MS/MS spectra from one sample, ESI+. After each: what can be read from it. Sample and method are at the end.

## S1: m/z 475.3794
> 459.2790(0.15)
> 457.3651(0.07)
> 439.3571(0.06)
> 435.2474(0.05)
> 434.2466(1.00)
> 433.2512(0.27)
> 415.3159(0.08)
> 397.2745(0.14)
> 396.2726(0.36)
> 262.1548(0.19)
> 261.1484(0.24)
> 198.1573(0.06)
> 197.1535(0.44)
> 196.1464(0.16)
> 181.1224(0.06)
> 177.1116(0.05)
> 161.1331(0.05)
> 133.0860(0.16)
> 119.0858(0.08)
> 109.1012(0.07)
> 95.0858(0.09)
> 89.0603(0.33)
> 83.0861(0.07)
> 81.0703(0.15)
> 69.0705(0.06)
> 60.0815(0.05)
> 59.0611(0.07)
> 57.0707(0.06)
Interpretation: Low-mass fragments fit 133.0860 C6H13O3+, 119.0858 C9H11+, 95.0858 C7H11+, 89.0603 C4H9O2+, 81.0703 C6H9+. Retention 4.8 min.

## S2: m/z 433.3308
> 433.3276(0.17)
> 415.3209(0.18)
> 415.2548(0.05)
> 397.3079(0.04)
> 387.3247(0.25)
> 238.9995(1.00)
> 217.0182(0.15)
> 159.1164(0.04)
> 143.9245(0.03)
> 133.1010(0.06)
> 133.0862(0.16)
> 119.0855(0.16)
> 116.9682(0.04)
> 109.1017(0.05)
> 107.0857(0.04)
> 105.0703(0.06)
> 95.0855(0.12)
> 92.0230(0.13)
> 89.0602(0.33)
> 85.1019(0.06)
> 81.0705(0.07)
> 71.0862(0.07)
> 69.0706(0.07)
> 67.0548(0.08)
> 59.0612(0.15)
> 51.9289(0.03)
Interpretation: Peaks explained: 415.3209 C27H43O3+, 119.0855 C9H11+, 95.0855 C7H11+. Ion formula probably C27H45O4+. Some main peaks are unassigned, so the spectrum may be mixed. Retention 5.2 min.

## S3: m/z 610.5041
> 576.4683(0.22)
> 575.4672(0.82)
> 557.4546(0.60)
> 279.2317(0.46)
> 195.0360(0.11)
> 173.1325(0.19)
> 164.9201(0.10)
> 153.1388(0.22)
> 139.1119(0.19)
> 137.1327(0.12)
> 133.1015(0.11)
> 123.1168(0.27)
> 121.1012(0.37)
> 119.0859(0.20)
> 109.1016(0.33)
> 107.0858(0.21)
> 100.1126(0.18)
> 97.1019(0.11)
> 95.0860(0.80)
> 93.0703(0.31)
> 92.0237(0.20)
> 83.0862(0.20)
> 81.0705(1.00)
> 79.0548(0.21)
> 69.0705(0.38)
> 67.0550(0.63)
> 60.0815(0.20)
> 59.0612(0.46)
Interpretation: Peaks explained: 575.4672 C36H63O5+, 95.0860 C7H11+, 81.0705 C6H9+, 67.0550 C5H7+. Ion formula probably C36H68NO6+. Retention 6.0 min.

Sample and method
Organism or sample type: Homo sapiens
Mass spectrometer: Q-Exactive MS
Study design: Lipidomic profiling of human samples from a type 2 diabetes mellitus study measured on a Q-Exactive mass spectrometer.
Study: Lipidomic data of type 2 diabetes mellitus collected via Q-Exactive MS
